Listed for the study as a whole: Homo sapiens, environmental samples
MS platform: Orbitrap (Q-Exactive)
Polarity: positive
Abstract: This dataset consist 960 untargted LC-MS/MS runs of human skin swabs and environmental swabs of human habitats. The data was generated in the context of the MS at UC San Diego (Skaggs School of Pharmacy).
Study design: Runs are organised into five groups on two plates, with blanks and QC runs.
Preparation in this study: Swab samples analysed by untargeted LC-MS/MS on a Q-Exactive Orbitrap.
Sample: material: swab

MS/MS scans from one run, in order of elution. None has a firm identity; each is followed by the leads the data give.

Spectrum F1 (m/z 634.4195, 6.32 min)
83.0867 4; 85.0774 4; 85.1017 15 "C6H13+"; 87.0454 4; 89.0602 100 "C4H9O2+"; 90.0635 5; 97.1015 6 "C7H13+"; 117.0913 6 "C6H13O2+"
133.0860 62 "C6H13O3+"; 134.0910 4; 177.1122 19 "C8H17O4+"; 221.1415 4; 299.2935 6 "C19H39O2+"; 327.2014 14 "C14H31O8+"; 328.2078 2; 343.3209 6 "C21H43O3+"
447.3531 4; 471.3647 10; 537.4360 42 "C29H61O8+ (H3NO3S lost)"; 538.4403 15; 554.4616 15; 555.4648 5
Result: Ion C29H64NO11S+, likely [M+NH4]+ of C29H60O11S; structure open.
Structure candidates for C29H60O11S [M+NH4]+, most likely first: 0.15 CCCCCCCCCCCCCCCOCCOCCOCCOCCOCCOCCOCCOS(=O)(=O)O (in silico) | 0.85 none of these

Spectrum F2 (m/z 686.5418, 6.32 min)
83.0867 3; 85.1017 15 "C6H13+"; 87.0454 10; 89.0602 100 "C4H9O2+"; 90.0644 5; 97.1026 8; 111.1180 3; 117.0912 8 "C6H13O2+"
133.0860 56 "C6H13O3+"; 134.0903 2; 175.0989 2; 177.1120 19 "C8H17O4+"; 221.1400 3; 299.2982 2; 341.2730 2; 343.3235 3
559.4285 5; 560.4298 7; 561.4258 8; 604.4619 6; 669.5267 6; 686.5497 3 "C35H76NO11+ (precursor)"
Result: Tentatively CCCCCCCCCCCCCCCOCCOCCOCCOCCOCCOCCOCCOCCOCCOCCO or a related isomer (C35H72O11, [M+NH4]+).
Structure candidates for C35H72O11 [M+NH4]+, most likely first: 0.61 CCCCCCCCCCCCCCCOCCOCCOCCOCCOCCOCCOCCOCCOCCOCCO | 0.39 none of these

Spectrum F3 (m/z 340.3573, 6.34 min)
87.0455 3; 88.0762 15 "C4H10NO+"; 340.3571 100 "C22H46NO+ (precursor)"
Result: Tentative composition C22H46NO+.

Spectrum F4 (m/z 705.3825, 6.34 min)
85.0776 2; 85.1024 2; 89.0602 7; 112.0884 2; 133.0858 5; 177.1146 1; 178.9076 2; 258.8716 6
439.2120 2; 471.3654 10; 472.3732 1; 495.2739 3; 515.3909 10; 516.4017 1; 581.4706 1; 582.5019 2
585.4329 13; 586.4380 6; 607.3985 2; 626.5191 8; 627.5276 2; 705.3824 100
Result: Low-mass fragments fit 133.0858 C6H13O3+, 89.0602 C4H9O2+. No formula scored well. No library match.

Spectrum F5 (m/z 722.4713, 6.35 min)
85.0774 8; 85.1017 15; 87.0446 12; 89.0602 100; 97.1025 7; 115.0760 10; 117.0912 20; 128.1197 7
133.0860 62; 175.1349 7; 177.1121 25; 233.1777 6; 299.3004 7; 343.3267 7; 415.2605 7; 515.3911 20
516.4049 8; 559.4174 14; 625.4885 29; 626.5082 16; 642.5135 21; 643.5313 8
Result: Losses from the precursor: SO3 to 642.5135. Low-mass fragments fit 133.0860 C6H13O3+, 117.0912 C6H13O2+, 115.0760 C6H11O2+, 89.0602 C4H9O2+, 87.0446 C4H7O2+, 85.1017 C6H13+. No formula scored well. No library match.

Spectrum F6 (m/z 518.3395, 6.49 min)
85.0773 10; 87.0930 5; 95.0864 7 "C7H11+"; 110.0728 4; 112.0879 5; 149.1344 4; 251.0471 56 "C12H12O4P+"; 252.0547 7
307.1091 66 "C16H20O4P+"; 308.1158 7; 363.1719 100 "C20H28O4P+"; 364.1806 29 "C20H29O4P+•"; 419.2340 46 "C24H36O4P+ (C6H13N lost)"; 420.2453 5; 437.8568 5; 475.3036 10
Result: Tentative composition C30H49NO4P+.

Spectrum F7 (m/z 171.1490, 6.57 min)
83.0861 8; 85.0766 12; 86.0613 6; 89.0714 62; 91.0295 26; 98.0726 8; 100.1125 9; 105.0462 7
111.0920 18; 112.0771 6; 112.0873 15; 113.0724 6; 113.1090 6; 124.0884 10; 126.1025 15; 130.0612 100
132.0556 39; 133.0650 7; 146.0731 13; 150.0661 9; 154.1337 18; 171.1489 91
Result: Tentative composition C9H19N2O+. This scan alone may not settle the call.

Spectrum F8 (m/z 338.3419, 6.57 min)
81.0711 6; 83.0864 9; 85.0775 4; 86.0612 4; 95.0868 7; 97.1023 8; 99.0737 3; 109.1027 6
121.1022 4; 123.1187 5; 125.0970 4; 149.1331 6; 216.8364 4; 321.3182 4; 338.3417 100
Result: The ion is C22H44NO+. This scan alone may not settle the call.

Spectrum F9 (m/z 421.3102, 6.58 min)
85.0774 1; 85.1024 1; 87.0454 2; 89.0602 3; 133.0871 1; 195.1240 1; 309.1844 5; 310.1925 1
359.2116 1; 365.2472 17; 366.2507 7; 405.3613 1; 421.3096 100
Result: Losses from the precursor: C4H8 to 365.2472. Low-mass fragments fit 89.0602 C4H9O2+. No formula scored well. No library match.

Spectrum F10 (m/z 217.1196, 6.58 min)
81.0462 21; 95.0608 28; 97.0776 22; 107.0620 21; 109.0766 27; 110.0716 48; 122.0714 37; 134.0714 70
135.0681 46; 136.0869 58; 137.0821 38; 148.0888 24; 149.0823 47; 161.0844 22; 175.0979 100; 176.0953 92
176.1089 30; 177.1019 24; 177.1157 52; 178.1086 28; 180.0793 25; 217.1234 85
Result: Low-mass fragments fit 149.0823 C7H9N4+, 137.0821 C6H9N4+, 136.0869 C7H10N3+, 134.0714 C7H8N3+, 122.0714 C6H8N3+, 110.0716 C5H8N3+, 109.0766 C6H9N2+, 95.0608 C5H7N2+. No formula scored well. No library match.

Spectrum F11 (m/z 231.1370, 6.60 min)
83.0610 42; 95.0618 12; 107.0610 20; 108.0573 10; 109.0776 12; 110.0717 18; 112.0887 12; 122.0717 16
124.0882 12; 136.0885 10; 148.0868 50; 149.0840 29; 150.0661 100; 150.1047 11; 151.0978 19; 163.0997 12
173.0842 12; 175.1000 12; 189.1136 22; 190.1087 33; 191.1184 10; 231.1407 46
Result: Low-mass fragments fit 151.0978 C7H11N4+, 148.0868 C8H10N3+, 122.0717 C6H8N3+, 110.0717 C5H8N3+, 83.0610 C4H7N2+. No formula scored well. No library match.

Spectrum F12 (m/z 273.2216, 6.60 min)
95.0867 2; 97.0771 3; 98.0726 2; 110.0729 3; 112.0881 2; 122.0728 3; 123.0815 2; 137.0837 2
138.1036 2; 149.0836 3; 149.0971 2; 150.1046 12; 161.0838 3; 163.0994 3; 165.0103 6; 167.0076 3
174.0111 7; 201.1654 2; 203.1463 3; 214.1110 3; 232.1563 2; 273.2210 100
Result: Tentative composition C19H29O+. This scan alone may not settle the call.

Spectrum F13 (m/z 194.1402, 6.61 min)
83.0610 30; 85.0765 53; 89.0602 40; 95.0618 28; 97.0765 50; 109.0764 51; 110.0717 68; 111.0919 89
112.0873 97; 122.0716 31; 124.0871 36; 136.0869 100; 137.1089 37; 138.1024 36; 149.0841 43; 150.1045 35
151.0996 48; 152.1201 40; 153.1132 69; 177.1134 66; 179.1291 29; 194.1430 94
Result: Losses from the precursor: NH3 to 177.1134. Low-mass fragments fit 153.1132 C7H13N4+, 138.1024 C7H12N3+, 136.0869 C7H10N3+, 124.0871 C6H10N3+, 122.0716 C6H8N3+, 112.0873 C5H10N3+, 111.0919 C6H11N2+, 109.0764 C6H9N2+, 97.0765 C5H9N2+, 89.0602 C4H9O2+, 85.0765 C4H9N2+, 83.0610 C4H7N2+. No formula scored well. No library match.

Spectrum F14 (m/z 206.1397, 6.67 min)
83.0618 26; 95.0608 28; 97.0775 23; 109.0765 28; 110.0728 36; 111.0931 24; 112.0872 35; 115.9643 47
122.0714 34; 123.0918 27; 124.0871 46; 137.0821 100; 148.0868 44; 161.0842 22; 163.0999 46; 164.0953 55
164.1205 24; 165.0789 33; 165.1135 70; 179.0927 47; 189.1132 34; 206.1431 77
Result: Losses from the precursor: NH3 to 189.1132. Low-mass fragments fit 165.1135 C8H13N4+, 148.0868 C8H10N3+, 137.0821 C6H9N4+, 124.0871 C6H10N3+, 122.0714 C6H8N3+, 112.0872 C5H10N3+, 109.0765 C6H9N2+, 95.0608 C5H7N2+. No formula scored well. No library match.

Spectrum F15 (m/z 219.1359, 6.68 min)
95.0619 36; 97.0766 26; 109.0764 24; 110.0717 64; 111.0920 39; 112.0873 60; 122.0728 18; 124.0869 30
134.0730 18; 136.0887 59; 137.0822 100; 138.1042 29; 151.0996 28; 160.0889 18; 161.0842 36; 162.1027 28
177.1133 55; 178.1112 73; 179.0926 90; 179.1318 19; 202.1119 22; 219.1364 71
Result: Tentative composition C10H15N6+. Another ion of the same compound would help confirm this.
